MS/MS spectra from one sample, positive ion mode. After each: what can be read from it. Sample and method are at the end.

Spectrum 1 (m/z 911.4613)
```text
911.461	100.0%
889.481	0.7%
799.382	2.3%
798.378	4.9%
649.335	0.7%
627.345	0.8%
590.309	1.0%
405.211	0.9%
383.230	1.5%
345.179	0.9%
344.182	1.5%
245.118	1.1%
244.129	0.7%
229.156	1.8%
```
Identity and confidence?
Tentatively CCC(C)C(NC(=O)C1CCCN1C(=O)CNC(=O)C1CCCN1C(=O)C(Cc1ccccc1)NC(=O)C1CCCN1C(=O)C(Cc1ccc(O)cc1)NC(=O)C(N)C(C)C)C(=O)O or a related isomer (C46H64N8O10, [M+Na]+). Class: Carboxylic acids and derivatives. This ion alone may not settle the call. Confidence 0.51. Retention time: 4.9 min.

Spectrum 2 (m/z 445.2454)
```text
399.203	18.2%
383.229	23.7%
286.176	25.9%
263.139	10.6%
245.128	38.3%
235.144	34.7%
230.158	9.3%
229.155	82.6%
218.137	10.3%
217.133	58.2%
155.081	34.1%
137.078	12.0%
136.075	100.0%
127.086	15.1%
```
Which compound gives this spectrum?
Precursor loses C2H6O to 399.203. Retention time: 5.0 min.

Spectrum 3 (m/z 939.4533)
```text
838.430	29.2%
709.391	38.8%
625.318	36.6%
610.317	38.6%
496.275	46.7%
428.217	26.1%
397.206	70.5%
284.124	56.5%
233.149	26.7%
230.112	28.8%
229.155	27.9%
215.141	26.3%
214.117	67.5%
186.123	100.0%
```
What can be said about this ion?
Not annotated. Retention time: 4.8 min.

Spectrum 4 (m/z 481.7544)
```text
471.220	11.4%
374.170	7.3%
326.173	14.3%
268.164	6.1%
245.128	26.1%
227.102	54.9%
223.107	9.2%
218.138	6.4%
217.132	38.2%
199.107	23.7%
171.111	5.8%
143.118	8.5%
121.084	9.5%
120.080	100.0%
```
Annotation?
Low-mass fragments fit 143.118 C7H15N2O+, 120.080 C8H10N+. Retention time: 5.0 min.

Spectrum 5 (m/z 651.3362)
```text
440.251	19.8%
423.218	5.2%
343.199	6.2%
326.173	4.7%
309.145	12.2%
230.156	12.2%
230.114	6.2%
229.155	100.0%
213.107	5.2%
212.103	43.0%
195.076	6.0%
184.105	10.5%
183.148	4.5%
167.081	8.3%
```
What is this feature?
C30H47N6O10+; most likely C30H46N6O10 as [M+H]+. No structure assigned. A better scan would help confirm this. Confidence 0.88. Retention time: 4.8 min.
Peaks: 326.173 C20H24NO3+; 229.155 C11H21N2O3+; 212.103 C9H14N3O3+; 195.076 C9H11N2O3+; 183.148 C10H19N2O+; 167.081 C8H11N2O2+

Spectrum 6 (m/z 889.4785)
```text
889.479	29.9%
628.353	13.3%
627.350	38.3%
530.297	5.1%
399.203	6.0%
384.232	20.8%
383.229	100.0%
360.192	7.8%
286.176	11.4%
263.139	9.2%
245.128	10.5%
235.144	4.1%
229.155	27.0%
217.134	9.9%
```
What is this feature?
Tentatively CCC(C)C(NC(=O)C1CCCN1C(=O)CNC(=O)C1CCCN1C(=O)C(Cc1ccccc1)NC(=O)C1CCCN1C(=O)C(Cc1ccc(O)cc1)NC(=O)C(N)C(C)C)C(=O)O or a related isomer (C46H64N8O10, [M+H]+). Class: Carboxylic acids and derivatives. Confidence 0.51. Retention time: 4.9 min.
Chance of each structure for C46H64N8O10 [M+H]+: CCC(C)C(NC(=O)C1CCCN1C(=O)CNC(=O)C1CCCN1C(=O)C(Cc1ccccc1)NC(=O)C1CCCN1C(=O)C(Cc1ccc(O)cc1)NC(=O)C(N)C(C)C)C(=O)O: 38%; none of these: 62%
Peaks: 889.479 precursor; 263.139 C14H19N2O3+; 235.144 C13H19N2O2+; 229.155 C11H21N2O3+; 217.134 C13H17N2O+

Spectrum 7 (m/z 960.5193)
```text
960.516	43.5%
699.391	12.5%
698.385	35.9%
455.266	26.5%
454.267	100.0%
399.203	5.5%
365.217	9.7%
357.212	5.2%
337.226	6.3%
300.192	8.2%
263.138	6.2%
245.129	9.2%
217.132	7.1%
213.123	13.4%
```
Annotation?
C49H70N9O11+; most likely C49H69N9O11 as [M+H]+. No structure assigned. Confidence 0.86. Retention time: 4.9 min.
Peaks: 960.516 precursor; 337.226 C22H29N2O+; 263.138 C14H19N2O3+; 217.132 C13H17N2O+; 213.123 C10H17N2O3+

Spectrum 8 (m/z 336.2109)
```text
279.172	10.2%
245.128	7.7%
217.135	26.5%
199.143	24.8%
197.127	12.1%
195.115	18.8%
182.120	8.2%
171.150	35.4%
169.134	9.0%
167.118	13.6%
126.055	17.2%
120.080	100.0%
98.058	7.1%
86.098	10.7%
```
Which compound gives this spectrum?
Low-mass fragments fit 169.134 C9H17N2O+, 167.118 C9H15N2O+, 120.080 C8H10N+. Retention time: 4.9 min.

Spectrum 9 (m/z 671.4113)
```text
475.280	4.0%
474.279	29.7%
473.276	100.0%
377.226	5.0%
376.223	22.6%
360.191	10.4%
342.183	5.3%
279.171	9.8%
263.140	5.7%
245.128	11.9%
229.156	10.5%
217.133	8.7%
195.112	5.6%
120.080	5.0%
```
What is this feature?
Tentatively CC(C)CC(NC(=O)C(Cc1ccccc1)NC(=O)C1CCCN1C(=O)C1CCCN1C(=O)C(NC(=O)C(N)C(C)C)C(C)C)C(=O)O or a related isomer (C35H54N6O7, [M+H]+). Class: Polypeptides. Confidence 0.57. Retention time: 4.9 min.
Chance of each structure for C35H54N6O7 [M+H]+: CC(C)CC(NC(=O)C(Cc1ccccc1)NC(=O)C1CCCN1C(=O)C1CCCN1C(=O)C(NC(=O)C(N)C(C)C)C(C)C)C(=O)O: 57%; CCC(C)C(NC(=O)C(Cc1ccccc1)NC(=O)C1CCCN1C(=O)C1CCCN1C(=O)C(NC(=O)C(N)C(C)C)C(C)C)C(=O)O (in silico): 5%; none of these: 38%
Peaks: 473.276 C25H37N4O5+; 342.183 C24H24NO+; 245.128 C14H17N2O2+; 217.133 C13H17N2O+; 195.112 C10H15N2O2+; 120.080 C8H10N+

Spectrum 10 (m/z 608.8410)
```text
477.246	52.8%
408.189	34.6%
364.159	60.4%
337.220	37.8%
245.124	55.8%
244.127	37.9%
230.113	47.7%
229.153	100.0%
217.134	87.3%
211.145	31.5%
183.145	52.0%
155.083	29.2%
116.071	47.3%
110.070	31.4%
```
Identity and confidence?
Low-mass fragments fit 116.071 C5H10NO2+. Retention time: 4.8 min.

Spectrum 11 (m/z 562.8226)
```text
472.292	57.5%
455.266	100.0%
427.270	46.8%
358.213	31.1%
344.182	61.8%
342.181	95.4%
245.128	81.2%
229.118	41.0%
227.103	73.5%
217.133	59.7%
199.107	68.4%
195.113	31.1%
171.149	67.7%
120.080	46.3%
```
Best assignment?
Low-mass fragments fit 120.080 C8H10N+. Retention time: 5.0 min.

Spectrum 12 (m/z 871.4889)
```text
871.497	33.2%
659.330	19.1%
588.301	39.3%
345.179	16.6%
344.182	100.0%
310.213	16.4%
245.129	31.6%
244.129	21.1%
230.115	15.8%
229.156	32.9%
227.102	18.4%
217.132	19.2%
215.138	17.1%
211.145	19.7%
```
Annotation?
C43H67N8O11+; most likely C43H66N8O11 as [M+H]+. No structure assigned. A better scan would help confirm this. Confidence 0.70. Retention time: 4.8 min.
Peaks: 871.497 precursor; 217.132 C13H17N2O+; 215.138 C10H19N2O3+; 211.145 C16H19+

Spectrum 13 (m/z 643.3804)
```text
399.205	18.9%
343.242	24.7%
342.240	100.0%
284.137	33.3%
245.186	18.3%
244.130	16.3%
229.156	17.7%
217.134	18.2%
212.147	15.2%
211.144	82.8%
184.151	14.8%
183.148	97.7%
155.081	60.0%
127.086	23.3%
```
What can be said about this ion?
Tentatively CCC(C)C(NC(=O)C1CCCN1C(=O)C(Cc1ccccc1)NC(=O)C1CCCN1C(=O)CN)C(=O)NC(CC(C)C)C(=O)O or a related isomer (C33H50N6O7, [M+H]+). Confidence 0.51. Retention time: 5.0 min.
Chance of each structure for C33H50N6O7 [M+H]+: CCC(C)C(NC(=O)C(NC(=O)C1CCCN1C(=O)C(Cc1ccccc1)NC(=O)C1CCCN1C(=O)CN)C(C)CC)C(=O)O: 9%; CCC(C)C(NC(=O)C1CCCN1C(=O)C(Cc1ccccc1)NC(=O)C1CCCN1C(=O)CN)C(=O)NC(CC(C)C)C(=O)O: 3%; none of these: 88%
Peaks: 284.137 C16H18N3O2+; 245.186 C12H25N2O3+; 229.156 C16H21O+; 217.134 C13H17N2O+; 211.144 C11H19N2O2+; 183.148 C10H19N2O+; 155.081 C7H11N2O2+; 127.086 C6H11N2O+

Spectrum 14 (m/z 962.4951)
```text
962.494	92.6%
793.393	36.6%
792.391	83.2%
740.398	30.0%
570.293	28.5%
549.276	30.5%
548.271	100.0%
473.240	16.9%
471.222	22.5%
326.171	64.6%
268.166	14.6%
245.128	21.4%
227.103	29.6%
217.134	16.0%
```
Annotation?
C48H68N9O12+; most likely C48H67N9O12 as [M+H]+. No structure assigned. Confidence 0.85. Retention time: 5.0 min.
Chance of each structure for C48H67N9O12 [M+H]+: CC(NC(=O)C(N)C(C)C)C(=O)N1CCCC1C(=O)NC(Cc1ccccc1)C(=O)N1CCCC1C(=O)NC(CCC(=O)O)C(=O)NC(C(=O)NC(Cc1ccccc1)C(=O)NCC(=O)O)C(C)C (in silico): 14%; none of these: 86%
Peaks: 962.494 precursor; 245.128 C14H17N2O2+; 217.134 C13H17N2O+

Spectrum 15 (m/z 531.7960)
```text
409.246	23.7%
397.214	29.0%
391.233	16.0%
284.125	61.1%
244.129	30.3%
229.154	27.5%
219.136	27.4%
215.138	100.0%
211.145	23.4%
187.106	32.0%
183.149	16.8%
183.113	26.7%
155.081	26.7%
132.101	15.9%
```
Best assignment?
Unknown. Retention time: 4.9 min.

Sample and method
Source: Staphylococcus aureus
Mass spectrometer: impact
Sample: strain: TCH1516; medium: CA-MHB; method: positive polarity, MS2; time: 4.0 h
Project: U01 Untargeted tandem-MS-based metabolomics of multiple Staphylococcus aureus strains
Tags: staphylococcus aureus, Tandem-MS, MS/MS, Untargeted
